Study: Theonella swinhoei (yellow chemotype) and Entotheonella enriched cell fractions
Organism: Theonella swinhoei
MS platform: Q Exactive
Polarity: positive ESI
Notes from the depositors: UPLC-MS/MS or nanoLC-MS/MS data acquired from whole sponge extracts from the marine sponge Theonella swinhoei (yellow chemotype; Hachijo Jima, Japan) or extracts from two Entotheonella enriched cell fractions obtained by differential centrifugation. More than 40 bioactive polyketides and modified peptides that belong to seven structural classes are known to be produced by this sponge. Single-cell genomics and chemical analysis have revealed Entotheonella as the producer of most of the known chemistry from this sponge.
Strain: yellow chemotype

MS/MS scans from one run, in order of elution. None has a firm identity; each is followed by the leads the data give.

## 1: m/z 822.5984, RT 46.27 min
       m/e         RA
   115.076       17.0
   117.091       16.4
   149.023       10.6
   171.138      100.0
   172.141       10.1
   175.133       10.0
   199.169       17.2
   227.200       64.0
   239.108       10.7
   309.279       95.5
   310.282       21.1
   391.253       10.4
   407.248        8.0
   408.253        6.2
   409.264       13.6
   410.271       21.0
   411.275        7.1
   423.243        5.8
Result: Ion formula probably C47H85NO8P+. (p = 0.51).
Fragment ions: 115.076 = C6H11O2+; 117.091 = C6H13O2+; 171.138 = C10H19O2+; 175.133 = C9H19O3+; 199.169 = C12H23O2+; 227.200 = C14H27O2+; 309.279 = C20H37O2+

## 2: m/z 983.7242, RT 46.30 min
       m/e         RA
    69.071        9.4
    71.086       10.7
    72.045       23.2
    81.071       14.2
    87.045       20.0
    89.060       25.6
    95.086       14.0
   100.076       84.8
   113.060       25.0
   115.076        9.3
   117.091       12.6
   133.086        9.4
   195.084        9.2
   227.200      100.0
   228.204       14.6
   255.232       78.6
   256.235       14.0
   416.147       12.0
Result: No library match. No confident formula. Fragments with one fitting formula: 89.060 C4H9O2+, 87.045 C4H7O2+, 81.071 C6H9+, 72.045 C3H6NO+, 71.086 C5H11+, 69.071 C5H9+. Often a marker: 89.060 (polyethylene glycol unit); isomers are possible.

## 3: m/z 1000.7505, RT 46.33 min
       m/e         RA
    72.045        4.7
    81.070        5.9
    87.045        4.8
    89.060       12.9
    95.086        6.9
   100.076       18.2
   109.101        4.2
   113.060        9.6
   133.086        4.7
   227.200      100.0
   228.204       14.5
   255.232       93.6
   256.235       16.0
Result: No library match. No confident formula. Fragments with one fitting formula: 89.060 C4H9O2+, 81.070 C6H9+.

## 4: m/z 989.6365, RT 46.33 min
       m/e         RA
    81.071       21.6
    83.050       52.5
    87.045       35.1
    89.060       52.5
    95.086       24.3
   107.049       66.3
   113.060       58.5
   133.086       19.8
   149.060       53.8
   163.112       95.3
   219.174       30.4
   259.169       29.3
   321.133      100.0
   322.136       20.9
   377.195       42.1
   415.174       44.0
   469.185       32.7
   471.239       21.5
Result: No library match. No confident formula. Fragments with one fitting formula: 89.060 C4H9O2+, 87.045 C4H7O2+, 81.071 C6H9+. Often a marker: 89.060 (polyethylene glycol unit); isomers are possible.

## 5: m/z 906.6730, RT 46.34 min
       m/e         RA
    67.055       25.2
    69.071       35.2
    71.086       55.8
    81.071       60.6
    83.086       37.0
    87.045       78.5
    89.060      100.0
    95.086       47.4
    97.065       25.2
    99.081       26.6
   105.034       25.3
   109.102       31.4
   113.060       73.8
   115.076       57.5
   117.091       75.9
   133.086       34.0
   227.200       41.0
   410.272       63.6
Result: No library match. No confident formula. Fragments with one fitting formula: 89.060 C4H9O2+, 87.045 C4H7O2+, 83.086 C6H11+, 81.071 C6H9+, 71.086 C5H11+, 69.071 C5H9+, 67.055 C5H7+. Often a marker: 89.060 (polyethylene glycol unit); isomers are possible.

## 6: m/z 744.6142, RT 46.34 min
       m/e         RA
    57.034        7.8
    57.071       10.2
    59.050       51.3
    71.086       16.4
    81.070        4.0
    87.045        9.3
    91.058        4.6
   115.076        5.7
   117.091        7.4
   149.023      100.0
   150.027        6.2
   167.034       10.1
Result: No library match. No confident formula. Fragments with one fitting formula: 87.045 C4H7O2+, 71.086 C5H11+, 59.050 C3H7O+, 57.071 C4H9+, 57.034 C3H5O+.

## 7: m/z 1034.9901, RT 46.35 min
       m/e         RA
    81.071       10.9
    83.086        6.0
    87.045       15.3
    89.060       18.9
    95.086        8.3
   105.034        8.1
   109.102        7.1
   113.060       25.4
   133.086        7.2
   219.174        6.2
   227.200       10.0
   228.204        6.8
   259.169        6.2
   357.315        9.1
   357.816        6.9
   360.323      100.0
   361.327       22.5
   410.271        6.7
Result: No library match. No confident formula. Fragments with one fitting formula: 89.060 C4H9O2+, 87.045 C4H7O2+, 83.086 C6H11+, 81.071 C6H9+. Often a marker: 89.060 (polyethylene glycol unit); isomers are possible.

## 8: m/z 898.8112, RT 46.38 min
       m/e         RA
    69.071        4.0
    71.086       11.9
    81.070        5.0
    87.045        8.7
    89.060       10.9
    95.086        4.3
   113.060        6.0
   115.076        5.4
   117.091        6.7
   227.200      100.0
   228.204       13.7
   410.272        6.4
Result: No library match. No confident formula. Fragments with one fitting formula: 89.060 C4H9O2+, 87.045 C4H7O2+, 71.086 C5H11+.

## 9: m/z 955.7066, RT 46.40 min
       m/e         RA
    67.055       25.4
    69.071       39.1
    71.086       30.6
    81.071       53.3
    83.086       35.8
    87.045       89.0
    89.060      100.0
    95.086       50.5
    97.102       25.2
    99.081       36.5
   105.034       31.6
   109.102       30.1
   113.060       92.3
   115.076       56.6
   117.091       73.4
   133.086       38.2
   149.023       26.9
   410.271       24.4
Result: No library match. No confident formula. Fragments with one fitting formula: 97.102 C7H13+, 89.060 C4H9O2+, 87.045 C4H7O2+, 83.086 C6H11+, 81.071 C6H9+, 71.086 C5H11+, 69.071 C5H9+, 67.055 C5H7+. Often a marker: 89.060 (polyethylene glycol unit); isomers are possible.

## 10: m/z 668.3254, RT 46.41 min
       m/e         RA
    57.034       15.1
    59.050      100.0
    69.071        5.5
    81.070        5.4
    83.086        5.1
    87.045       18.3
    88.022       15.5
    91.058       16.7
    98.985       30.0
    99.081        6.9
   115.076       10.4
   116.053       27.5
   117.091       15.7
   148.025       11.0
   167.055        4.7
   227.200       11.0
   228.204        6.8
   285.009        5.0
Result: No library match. No confident formula. Fragments with one fitting formula: 87.045 C4H7O2+, 83.086 C6H11+, 81.070 C6H9+, 69.071 C5H9+, 59.050 C3H7O+, 57.034 C3H5O+.

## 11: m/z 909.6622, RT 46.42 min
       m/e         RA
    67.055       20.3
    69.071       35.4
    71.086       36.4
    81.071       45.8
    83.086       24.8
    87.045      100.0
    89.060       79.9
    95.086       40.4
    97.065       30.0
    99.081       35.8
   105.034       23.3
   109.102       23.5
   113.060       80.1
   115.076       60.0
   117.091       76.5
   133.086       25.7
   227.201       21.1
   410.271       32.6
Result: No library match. No confident formula. Fragments with one fitting formula: 89.060 C4H9O2+, 87.045 C4H7O2+, 83.086 C6H11+, 81.071 C6H9+, 71.086 C5H11+, 69.071 C5H9+, 67.055 C5H7+. Often a marker: 89.060 (polyethylene glycol unit); isomers are possible.

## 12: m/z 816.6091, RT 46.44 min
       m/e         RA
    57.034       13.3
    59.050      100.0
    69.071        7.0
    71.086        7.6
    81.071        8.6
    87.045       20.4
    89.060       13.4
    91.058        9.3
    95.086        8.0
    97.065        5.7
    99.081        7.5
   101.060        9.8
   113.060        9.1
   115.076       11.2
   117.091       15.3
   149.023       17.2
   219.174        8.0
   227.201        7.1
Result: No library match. No confident formula. Fragments with one fitting formula: 89.060 C4H9O2+, 87.045 C4H7O2+, 81.071 C6H9+, 71.086 C5H11+, 69.071 C5H9+, 59.050 C3H7O+, 57.034 C3H5O+.

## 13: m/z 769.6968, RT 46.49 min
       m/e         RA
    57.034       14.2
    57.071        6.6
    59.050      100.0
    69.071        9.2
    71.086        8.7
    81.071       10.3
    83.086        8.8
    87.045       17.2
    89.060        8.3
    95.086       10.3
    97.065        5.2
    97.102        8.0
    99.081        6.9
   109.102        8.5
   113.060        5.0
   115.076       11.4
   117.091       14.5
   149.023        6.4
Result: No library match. No confident formula. Fragments with one fitting formula: 97.102 C7H13+, 89.060 C4H9O2+, 87.045 C4H7O2+, 83.086 C6H11+, 81.071 C6H9+, 71.086 C5H11+, 69.071 C5H9+, 59.050 C3H7O+, 57.071 C4H9+, 57.034 C3H5O+.

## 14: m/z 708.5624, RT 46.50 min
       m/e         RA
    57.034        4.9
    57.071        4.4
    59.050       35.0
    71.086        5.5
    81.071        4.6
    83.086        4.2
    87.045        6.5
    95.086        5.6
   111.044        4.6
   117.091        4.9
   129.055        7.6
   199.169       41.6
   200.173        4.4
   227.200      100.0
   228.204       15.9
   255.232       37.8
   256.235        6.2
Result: Ion formula probably C38H78NO10+. (p = 0.53).
Candidates for C38H74O10 [M+NH4]+, with the chance of each: CCCCCCCCCCCC(=O)OCCOCCOCCOCCOCCOCCOCCOC(=O)CCCCCCCCCCC, p=0.30; not listed, p=0.70
Fragment ions: 57.034 = C3H5O+; 57.071 = C4H9+; 59.050 = C3H7O+; 71.086 = C5H11+; 81.071 = C6H9+; 83.086 = C6H11+; 87.045 = C4H7O2+; 95.086 = C7H11+; 111.044 = C6H7O2+; 117.091 = C6H13O2+; 129.055 = C6H9O3+; 199.169 = C12H23O2+; 227.200 = C14H27O2+; 255.232 = C16H31O2+

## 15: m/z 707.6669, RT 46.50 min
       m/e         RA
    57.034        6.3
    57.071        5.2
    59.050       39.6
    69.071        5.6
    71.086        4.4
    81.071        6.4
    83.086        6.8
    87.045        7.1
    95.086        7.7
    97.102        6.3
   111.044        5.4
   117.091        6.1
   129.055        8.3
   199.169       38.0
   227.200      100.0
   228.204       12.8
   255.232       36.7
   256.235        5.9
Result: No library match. Candidate ion formulas, none certain: C49H87O2+, score 0.51; C44H87N2O4+, score 0.26. If right, neutral C49H86O2, [M+H]+. Assuming C49H87O2+: assigned ions: 255.232 C16H31O2+, 227.200 C14H27O2+, 199.169 C12H23O2+, 117.091 C6H13O2+, 111.044 C6H7O2+, 97.102 C7H13+, 95.086 C7H11+, 87.045 C4H7O2+, 83.086 C6H11+, 81.071 C6H9+, 71.086 C5H11+, 69.071 C5H9+, 59.050 C3H7O+, 57.071 C4H9+, 57.034 C3H5O+.
